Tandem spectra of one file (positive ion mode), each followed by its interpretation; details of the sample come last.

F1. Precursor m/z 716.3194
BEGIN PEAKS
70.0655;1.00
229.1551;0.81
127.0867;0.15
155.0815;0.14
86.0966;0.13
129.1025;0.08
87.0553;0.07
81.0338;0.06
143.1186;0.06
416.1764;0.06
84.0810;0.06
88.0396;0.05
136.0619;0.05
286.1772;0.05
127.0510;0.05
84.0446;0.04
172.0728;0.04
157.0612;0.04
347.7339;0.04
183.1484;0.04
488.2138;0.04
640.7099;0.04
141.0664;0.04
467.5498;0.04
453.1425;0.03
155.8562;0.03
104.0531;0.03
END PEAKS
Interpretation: Small ions: 155.0815 C7H11N2O2+, 143.1186 C7H15N2O+, 136.0619 C5H6N5+, 127.0867 C6H11N2O+, 88.0396 C3H6NO2+, 87.0553 C3H7N2O+, 86.0966 C5H12N+, 84.0810 C5H10N+, 81.0338 C5H5O+, 70.0655 C4H8N+. Possible markers: 70.0655 (proline immonium). Ranked ion formulas (unconfirmed): C27H50N5O17+ (score 0.26, explains 97%). Retention 2.0 min.

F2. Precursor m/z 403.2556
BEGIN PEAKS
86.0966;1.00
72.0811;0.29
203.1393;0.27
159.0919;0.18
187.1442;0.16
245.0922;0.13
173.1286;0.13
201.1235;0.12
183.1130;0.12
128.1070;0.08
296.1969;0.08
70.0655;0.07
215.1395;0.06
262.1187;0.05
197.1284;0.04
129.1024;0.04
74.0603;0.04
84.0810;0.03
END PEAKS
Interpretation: C18H35N4O6+; most likely C18H34N4O6 as [M+H]+. No structure assigned. Retention 2.0 min.
Annotated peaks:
70.0655: C4H8N+
72.0811: C4H10N+
86.0966: C5H12N+
128.1070: C7H14NO+
159.0919: C10H11N2+
173.1286: C8H17N2O2+
183.1130: C9H15N2O2+
187.1442: C9H19N2O2+
197.1284: C10H17N2O2+
201.1235: C9H17N2O3+
203.1393: C9H19N2O3+
215.1395: C10H19N2O3+ (C8H16N2O3 lost)
296.1969: C15H26N3O3+ (C3H9NO3 lost)

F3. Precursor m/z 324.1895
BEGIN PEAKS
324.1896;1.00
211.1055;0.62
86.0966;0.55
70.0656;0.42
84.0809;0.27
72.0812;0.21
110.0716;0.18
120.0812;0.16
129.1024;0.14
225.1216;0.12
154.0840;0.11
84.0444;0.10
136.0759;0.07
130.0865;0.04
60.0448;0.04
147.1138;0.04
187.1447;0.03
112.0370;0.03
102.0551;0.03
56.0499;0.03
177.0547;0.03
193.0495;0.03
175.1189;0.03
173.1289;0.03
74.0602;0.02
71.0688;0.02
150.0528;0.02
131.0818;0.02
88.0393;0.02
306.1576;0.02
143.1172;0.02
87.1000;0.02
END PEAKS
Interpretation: C14H27N3NaO4+; most likely C14H27N3O4 as [M+Na]+. No structure assigned. Retention 2.0 min.
Annotated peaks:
56.0499: C3H6N+
60.0448: C2H6NO+
70.0656: C4H8N+
72.0812: C4H10N+
84.0444: C4H6NO+
84.0809: C5H10N+
86.0966: C5H12N+
102.0551: C4H8NO2+
110.0716: C5H8N3+
112.0370: C3H7NNaO2+
120.0812: C8H10N+
130.0865: C6H12NO2+ (C8H15N2NaO2 lost)
136.0759: C8H10NO+ (C6H17N2NaO3 lost)
154.0840: C6H13NNaO2+ (C8H14N2O2 lost)
173.1289: C8H17N2O2+ (C6H10NNaO2 lost)
177.0547: C10H9O3+ (C4H18N3NaO lost)
187.1447: C9H19N2O2+ (C5H8NNaO2 lost)
211.1055: C8H16N2NaO3+ (C6H11NO lost)
225.1216: C9H18N2NaO3+ (C5H9NO lost)
324.1896: precursor

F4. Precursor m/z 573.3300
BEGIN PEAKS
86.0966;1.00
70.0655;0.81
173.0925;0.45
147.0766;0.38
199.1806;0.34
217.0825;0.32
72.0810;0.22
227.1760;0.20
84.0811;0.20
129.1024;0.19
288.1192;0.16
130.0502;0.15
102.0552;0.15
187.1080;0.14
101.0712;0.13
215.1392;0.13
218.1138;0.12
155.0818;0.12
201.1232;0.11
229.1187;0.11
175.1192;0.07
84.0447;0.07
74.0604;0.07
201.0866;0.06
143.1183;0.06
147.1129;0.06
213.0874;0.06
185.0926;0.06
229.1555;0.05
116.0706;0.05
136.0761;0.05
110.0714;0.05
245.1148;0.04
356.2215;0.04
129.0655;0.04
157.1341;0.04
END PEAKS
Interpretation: Small ions: 173.0925 C7H13N2O3+, 155.0818 C7H11N2O2+, 147.1129 C6H15N2O2+, 147.0766 C5H11N2O3+, 143.1183 C7H15N2O+, 130.0502 C5H8NO3+, 102.0552 C4H8NO2+, 101.0712 C4H9N2O+, 86.0966 C5H12N+, 84.0811 C5H10N+, 84.0447 C4H6NO+, 74.0604 C3H8NO+, 72.0810 C4H10N+, 70.0655 C4H8N+. Possible markers: 86.0966 (leucine or isoleucine immonium), 84.0811 (lysine or pipecolate immonium), 70.0655 (proline immonium). Retention 2.0 min.

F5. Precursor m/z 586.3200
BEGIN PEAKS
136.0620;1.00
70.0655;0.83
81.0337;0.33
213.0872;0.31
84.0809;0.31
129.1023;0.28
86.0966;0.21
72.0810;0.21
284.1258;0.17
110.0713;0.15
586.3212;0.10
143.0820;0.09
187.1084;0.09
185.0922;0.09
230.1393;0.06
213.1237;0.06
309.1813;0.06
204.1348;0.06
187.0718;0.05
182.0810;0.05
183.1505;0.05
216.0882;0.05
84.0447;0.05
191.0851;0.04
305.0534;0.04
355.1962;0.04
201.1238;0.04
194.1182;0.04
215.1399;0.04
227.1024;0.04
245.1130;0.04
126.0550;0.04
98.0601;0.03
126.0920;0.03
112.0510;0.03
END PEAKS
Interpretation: C25H44N7O9+; most likely C25H43N7O9 as [M+H]+. No structure assigned. A better scan would help confirm this. Retention 2.0 min.
Annotated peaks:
70.0655: C4H8N+
72.0810: C4H10N+
81.0337: C5H5O+
84.0447: C4H6NO+
84.0809: C5H10N+
86.0966: C5H12N+
110.0713: C5H8N3+
136.0620: C5H6N5+
143.0820: C6H11N2O2+
182.0810: C9H12NO3+
185.0922: C8H13N2O3+
187.0718: C7H11N2O4+
187.1084: C8H15N2O3+
191.0851: C15H11+
204.1348: C8H18N3O3+
213.0872: C9H13N2O4+
213.1237: C10H17N2O3+
216.0882: C10H10N5O+
284.1258: C13H14N7O+
355.1962: C15H31O9+
586.3212: precursor

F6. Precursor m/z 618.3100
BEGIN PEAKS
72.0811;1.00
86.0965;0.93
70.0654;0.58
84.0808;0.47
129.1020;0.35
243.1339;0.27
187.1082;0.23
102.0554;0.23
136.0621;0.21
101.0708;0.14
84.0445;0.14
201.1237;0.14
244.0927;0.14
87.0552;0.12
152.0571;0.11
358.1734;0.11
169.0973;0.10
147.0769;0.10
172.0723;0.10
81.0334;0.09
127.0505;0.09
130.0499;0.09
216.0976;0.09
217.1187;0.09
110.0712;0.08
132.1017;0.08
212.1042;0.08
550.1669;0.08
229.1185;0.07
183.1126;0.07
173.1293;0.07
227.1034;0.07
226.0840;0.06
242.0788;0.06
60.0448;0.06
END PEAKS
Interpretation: C25H44N7O11+; most likely C25H43N7O11 as [M+H]+. No structure assigned. A better scan would help confirm this. Retention 2.0 min.
Annotated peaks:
60.0448: C2H6NO+
70.0654: C4H8N+
72.0811: C4H10N+
81.0334: C5H5O+
84.0445: C4H6NO+
84.0808: C5H10N+
86.0965: C5H12N+
87.0552: C3H7N2O+
101.0708: C4H9N2O+
102.0554: C4H8NO2+
110.0712: C5H8N3+
127.0505: C5H7N2O2+
130.0499: C5H8NO3+
132.1017: C6H14NO2+
136.0621: C5H6N5+
147.0769: C5H11N2O3+
152.0571: C5H6N5O+
169.0973: C8H13N2O2+
172.0723: C6H10N3O3+
173.1293: C8H17N2O2+
183.1126: C9H15N2O2+
187.1082: C8H15N2O3+
201.1237: C9H17N2O3+
216.0976: C8H14N3O4+
217.1187: C9H17N2O4+
226.0840: C10H8N7+
229.1185: C10H17N2O4+
242.0788: C10H8N7O+
243.1339: C11H19N2O4+
244.0927: C9H14N3O5+
358.1734: C14H24N5O6+

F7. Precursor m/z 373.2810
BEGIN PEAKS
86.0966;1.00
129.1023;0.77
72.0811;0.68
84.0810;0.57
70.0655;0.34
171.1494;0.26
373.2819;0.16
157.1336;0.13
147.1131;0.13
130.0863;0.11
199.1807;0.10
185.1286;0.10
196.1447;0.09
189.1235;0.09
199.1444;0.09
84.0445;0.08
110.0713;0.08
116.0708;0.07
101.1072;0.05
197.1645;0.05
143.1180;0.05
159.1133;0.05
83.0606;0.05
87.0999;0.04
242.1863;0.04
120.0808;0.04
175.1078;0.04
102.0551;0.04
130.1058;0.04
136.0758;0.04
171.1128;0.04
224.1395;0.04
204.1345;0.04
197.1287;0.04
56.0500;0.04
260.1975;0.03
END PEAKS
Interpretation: Tentatively Lys-Ile-Leu, CCC(C)C(NC(=O)C(N)CCCCN)C(=O)NC(CC(C)C)C(=O)O or a related isomer (C18H36N4O4, [M+H]+). Retention 2.0 min.
Annotated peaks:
70.0655: C4H8N+
72.0811: C4H10N+
83.0606: C4H7N2+
84.0445: C4H6NO+
84.0810: C5H10N+
86.0966: C5H12N+
101.1072: C5H13N2+
102.0551: C4H8NO2+
110.0713: C5H8N3+
116.0708: C5H10NO2+
120.0808: C8H10N+
130.0863: C6H12NO2+
136.0758: C8H10NO+
143.1180: C7H15N2O+
147.1131: C6H15N2O2+
157.1336: C8H17N2O+
159.1133: C7H15N2O2+
171.1128: C8H15N2O2+
171.1494: C9H19N2O+
175.1078: C7H15N2O3+ (C11H22N2O lost)
185.1286: C9H17N2O2+ (C9H20N2O2 lost)
189.1235: C8H17N2O3+ (C10H20N2O lost)
196.1447: C10H18N3O+ (C8H19NO3 lost)
197.1645: C11H21N2O+ (C7H16N2O3 lost)
199.1444: C10H19N2O2+ (C8H18N2O2 lost)
199.1807: C11H23N2O+ (C7H14N2O3 lost)
242.1863: C12H24N3O2+ (C6H13NO2 lost)
373.2819: precursor

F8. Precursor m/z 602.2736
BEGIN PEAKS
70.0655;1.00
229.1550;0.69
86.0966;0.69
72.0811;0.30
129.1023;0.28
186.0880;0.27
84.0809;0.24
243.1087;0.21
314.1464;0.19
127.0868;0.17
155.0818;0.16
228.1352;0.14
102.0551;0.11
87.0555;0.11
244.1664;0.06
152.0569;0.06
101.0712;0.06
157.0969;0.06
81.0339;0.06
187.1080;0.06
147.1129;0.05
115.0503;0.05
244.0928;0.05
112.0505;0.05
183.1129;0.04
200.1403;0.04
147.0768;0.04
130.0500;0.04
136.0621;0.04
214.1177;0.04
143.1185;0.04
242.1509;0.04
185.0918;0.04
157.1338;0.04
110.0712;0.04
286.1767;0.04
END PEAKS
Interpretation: Small ions: 155.0818 C7H11N2O2+, 147.1129 C6H15N2O2+, 127.0868 C6H11N2O+, 102.0551 C4H8NO2+, 101.0712 C4H9N2O+, 87.0555 C3H7N2O+, 86.0966 C5H12N+, 84.0809 C5H10N+, 81.0339 C5H5O+, 72.0811 C4H10N+, 70.0655 C4H8N+. Possible markers: 86.0966 (leucine or isoleucine immonium), 84.0809 (lysine or pipecolate immonium), 70.0655 (proline immonium). Retention 2.0 min.

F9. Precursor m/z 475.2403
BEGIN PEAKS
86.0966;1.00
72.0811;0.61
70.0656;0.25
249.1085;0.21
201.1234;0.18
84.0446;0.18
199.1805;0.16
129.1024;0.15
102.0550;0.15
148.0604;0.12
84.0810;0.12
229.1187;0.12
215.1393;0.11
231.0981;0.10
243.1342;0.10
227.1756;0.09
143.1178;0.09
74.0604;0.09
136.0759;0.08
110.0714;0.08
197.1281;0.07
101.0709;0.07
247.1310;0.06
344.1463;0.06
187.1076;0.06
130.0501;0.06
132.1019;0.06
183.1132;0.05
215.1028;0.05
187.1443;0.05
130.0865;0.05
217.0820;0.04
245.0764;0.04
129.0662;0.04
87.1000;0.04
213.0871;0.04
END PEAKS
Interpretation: C20H35N4O9+; most likely C20H34N4O9 as [M+H]+. No structure assigned. Retention 2.0 min.
Annotated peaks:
70.0656: C4H8N+
72.0811: C4H10N+
74.0604: C3H8NO+
84.0446: C4H6NO+
84.0810: C5H10N+
86.0966: C5H12N+
101.0709: C4H9N2O+
102.0550: C4H8NO2+
110.0714: C5H8N3+
129.0662: C5H9N2O2+
130.0501: C5H8NO3+
130.0865: C6H12NO2+
132.1019: C6H14NO2+
136.0759: C8H10NO+
143.1178: C7H15N2O+
148.0604: C5H10NO4+
183.1132: C9H15N2O2+
187.1076: C8H15N2O3+
187.1443: C9H19N2O2+
197.1281: C10H17N2O2+
199.1805: C11H23N2O+
201.1234: C9H17N2O3+
215.1028: C9H15N2O4+
215.1393: C10H19N2O3+
217.0820: C8H13N2O5+
227.1756: C12H23N2O2+
229.1187: C10H17N2O4+
231.0981: C9H15N2O5+
243.1342: C11H19N2O4+
245.0764: C9H13N2O6+
249.1085: C9H17N2O6+
344.1463: C14H22N3O7+ (C6H13NO2 lost)

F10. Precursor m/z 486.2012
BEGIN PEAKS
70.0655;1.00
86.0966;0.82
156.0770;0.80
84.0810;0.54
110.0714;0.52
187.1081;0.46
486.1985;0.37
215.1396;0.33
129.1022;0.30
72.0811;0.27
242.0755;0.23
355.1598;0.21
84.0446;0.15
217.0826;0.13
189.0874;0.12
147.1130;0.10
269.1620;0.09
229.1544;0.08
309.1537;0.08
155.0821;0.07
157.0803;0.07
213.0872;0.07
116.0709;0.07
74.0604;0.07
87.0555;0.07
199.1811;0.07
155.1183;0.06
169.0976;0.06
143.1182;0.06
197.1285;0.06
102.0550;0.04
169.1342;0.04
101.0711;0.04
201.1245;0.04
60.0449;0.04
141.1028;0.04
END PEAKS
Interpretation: Ion formula probably C18H33N5NaO7S+. Another ion of the same compound would help confirm this. Retention 2.0 min.
Annotated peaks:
70.0655: C4H8N+
72.0811: C4H10N+
74.0604: C3H8NO+
84.0446: C4H6NO+
84.0810: C5H10N+
86.0966: C5H12N+
87.0555: C3H7N2O+
102.0550: C4H8NO2+
110.0714: C5H8N3+
116.0709: C5H10NO2+
143.1182: C7H15N2O+
147.1130: C6H15N2O2+
155.0821: C7H11N2O2+
155.1183: C8H15N2O+
156.0770: C6H10N3O2+
169.0976: C8H13N2O2+
187.1081: C8H15N2O3+
189.0874: C7H13N2O4+
197.1285: C10H17N2O2+
199.1811: C11H23N2O+
213.0872: C9H13N2O4+
215.1396: C10H19N2O3+
217.0826: C8H13N2O5+
229.1544: C11H21N2O3+
309.1537: C12H22N4NaO4+ (C6H11NO3S lost)
355.1598: C13H24N4NaO6+ (C5H9NOS lost)
486.1985: precursor

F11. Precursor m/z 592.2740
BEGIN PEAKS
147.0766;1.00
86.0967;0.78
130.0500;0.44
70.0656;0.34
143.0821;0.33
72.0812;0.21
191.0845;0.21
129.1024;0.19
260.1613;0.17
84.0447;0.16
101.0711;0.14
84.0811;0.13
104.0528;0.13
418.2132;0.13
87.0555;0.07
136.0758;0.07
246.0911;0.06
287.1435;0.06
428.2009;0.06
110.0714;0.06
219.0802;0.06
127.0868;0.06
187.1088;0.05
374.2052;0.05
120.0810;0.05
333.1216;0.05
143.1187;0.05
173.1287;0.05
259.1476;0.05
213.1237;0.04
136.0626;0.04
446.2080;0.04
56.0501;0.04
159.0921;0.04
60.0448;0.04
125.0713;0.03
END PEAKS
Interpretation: Ion formula probably C26H38N7O9+. Another ion of the same compound would help confirm this. Retention 2.0 min.
Annotated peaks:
70.0656: C4H8N+
72.0812: C4H10N+
84.0447: C4H6NO+
84.0811: C5H10N+
86.0967: C5H12N+
87.0555: C3H7N2O+
101.0711: C4H9N2O+
110.0714: C5H8N3+
120.0810: C8H10N+
127.0868: C6H11N2O+
130.0500: C5H8NO3+
136.0626: C5H6N5+
136.0758: C8H10NO+
143.0821: C6H11N2O2+
143.1187: C7H15N2O+
147.0766: C5H11N2O3+
173.1287: C8H17N2O2+
187.1088: C8H15N2O3+
213.1237: C10H17N2O3+
219.0802: C16H11O+
246.0911: C17H12NO+
259.1476: C20H19+
287.1435: C21H19O+

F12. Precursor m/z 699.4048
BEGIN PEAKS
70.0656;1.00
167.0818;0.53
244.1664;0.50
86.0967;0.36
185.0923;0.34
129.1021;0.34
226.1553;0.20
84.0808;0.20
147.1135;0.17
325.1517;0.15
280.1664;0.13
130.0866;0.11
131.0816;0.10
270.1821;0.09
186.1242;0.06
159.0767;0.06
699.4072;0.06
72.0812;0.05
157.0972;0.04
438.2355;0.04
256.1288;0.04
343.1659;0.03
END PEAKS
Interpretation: Ion formula probably C31H55N8O10+. Retention 2.0 min.
Annotated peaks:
70.0656: C4H8N+
72.0812: C4H10N+
84.0808: C5H10N+
86.0967: C5H12N+
130.0866: C6H12NO2+
131.0816: C5H11N2O2+
147.1135: C6H15N2O2+
157.0972: C7H13N2O2+
159.0767: C6H11N2O3+
167.0818: C8H11N2O2+
185.0923: C8H13N2O3+
186.1242: C8H16N3O2+
226.1553: C11H20N3O2+
244.1664: C11H22N3O3+
270.1821: C13H24N3O3+
280.1664: C14H22N3O3+
699.4072: precursor

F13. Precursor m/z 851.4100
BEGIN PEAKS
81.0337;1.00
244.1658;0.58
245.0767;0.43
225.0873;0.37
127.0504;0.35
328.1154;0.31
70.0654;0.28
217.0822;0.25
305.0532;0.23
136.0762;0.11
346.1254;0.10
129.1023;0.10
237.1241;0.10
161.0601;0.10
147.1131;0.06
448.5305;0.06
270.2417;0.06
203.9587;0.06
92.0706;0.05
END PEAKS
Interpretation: Ion formula probably C36H60N8NaO14+. Another ion of the same compound would help confirm this. Retention 2.0 min.
Annotated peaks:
70.0654: C4H8N+
81.0337: C5H5O+
92.0706: C3H10NO2+
127.0504: C5H7N2O2+
136.0762: C8H10NO+
147.1131: C6H15N2O2+
161.0601: C10H9O2+
217.0822: C8H13N2O5+
225.0873: C10H13N2O4+
237.1241: C12H17N2O3+
244.1658: C11H22N3O3+

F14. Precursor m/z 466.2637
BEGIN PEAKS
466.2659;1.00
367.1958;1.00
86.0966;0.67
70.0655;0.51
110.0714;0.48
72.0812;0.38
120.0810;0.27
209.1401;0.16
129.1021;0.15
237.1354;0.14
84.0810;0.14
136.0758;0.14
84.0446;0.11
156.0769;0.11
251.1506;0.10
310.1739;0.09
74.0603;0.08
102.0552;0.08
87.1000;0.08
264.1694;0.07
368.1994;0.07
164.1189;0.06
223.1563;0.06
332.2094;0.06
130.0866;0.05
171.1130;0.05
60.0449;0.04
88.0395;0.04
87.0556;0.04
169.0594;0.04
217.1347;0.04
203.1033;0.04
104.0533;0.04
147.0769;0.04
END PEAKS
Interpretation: C20H37N5NaO6+; most likely C20H37N5O6 as [M+Na]+. No structure assigned. Retention 2.1 min.
Annotated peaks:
60.0449: C2H6NO+
70.0655: C4H8N+
72.0812: C4H10N+
74.0603: C3H8NO+
84.0446: C4H6NO+
84.0810: C5H10N+
86.0966: C5H12N+
87.0556: C3H7N2O+
88.0395: C3H6NO2+
102.0552: C4H8NO2+
110.0714: C5H8N3+
120.0810: C8H10N+
130.0866: C6H12NO2+
136.0758: C8H10NO+
156.0769: C6H10N3O2+
164.1189: C9H14N3+
171.1130: C8H15N2O2+
203.1033: C8H15N2O4+
209.1401: C10H17N4O+
217.1347: C13H17N2O+
223.1563: C11H19N4O+
237.1354: C11H17N4O2+
251.1506: C12H19N4O2+
264.1694: C12H23N3NaO2+
310.1739: C13H25N3NaO4+ (C7H12N2O2 lost)
332.2094: C17H26N5O2+ (C3H11NaO4 lost)
367.1958: C15H28N4NaO5+ (C5H9NO lost)
466.2659: precursor

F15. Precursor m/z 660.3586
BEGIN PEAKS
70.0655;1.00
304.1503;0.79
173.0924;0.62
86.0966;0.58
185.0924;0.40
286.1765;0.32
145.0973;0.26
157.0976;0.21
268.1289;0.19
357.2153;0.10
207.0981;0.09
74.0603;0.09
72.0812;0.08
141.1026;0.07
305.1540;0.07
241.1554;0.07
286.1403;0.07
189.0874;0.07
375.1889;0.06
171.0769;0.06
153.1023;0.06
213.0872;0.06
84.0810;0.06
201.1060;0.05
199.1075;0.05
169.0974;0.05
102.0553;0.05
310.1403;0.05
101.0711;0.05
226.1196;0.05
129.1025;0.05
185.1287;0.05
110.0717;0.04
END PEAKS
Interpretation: Ion formula probably C28H50N7O11+. Retention 2.1 min.
Annotated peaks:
70.0655: C4H8N+
72.0812: C4H10N+
74.0603: C3H8NO+
84.0810: C5H10N+
86.0966: C5H12N+
101.0711: C4H9N2O+
102.0553: C4H8NO2+
110.0717: C5H8N3+
141.1026: C7H13N2O+
145.0973: C6H13N2O2+
153.1023: C8H13N2O+
157.0976: C7H13N2O2+
169.0974: C8H13N2O2+
171.0769: C7H11N2O3+
173.0924: C7H13N2O3+
185.0924: C8H13N2O3+
185.1287: C9H17N2O2+
189.0874: C7H13N2O4+
199.1075: C9H15N2O3+
213.0872: C9H13N2O4+
226.1196: C10H16N3O3+
241.1554: C12H21N2O3+
268.1289: C12H18N3O4+
286.1765: C13H24N3O4+
304.1503: C12H22N3O6+
375.1889: C15H27N4O7+

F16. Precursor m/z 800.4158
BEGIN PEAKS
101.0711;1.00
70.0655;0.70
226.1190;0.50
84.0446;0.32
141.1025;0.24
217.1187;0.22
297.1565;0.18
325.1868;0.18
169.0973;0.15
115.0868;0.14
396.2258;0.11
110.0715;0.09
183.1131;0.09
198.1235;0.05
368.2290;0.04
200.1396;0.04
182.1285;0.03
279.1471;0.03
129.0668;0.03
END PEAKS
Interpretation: Ion formula probably C34H58N9O13+. Retention 2.1 min.
Annotated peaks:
70.0655: C4H8N+
84.0446: C4H6NO+
101.0711: C4H9N2O+
110.0715: C5H8N3+
115.0868: C5H11N2O+
141.1025: C7H13N2O+
169.0973: C8H13N2O2+
183.1131: C9H15N2O2+
198.1235: C9H16N3O2+
200.1396: C9H18N3O2+
217.1187: C9H17N2O4+
226.1190: C10H16N3O3+

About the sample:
Organism or sample type: Mus musculus
Acquired on: Q Exactive
Preparation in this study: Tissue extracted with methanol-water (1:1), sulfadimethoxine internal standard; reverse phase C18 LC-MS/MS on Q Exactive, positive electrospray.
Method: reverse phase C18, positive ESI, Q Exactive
Material: jejunum
Extract: methanol-water (1:1)
Title: ABX 3D Mouse Plates 1-16
Accession: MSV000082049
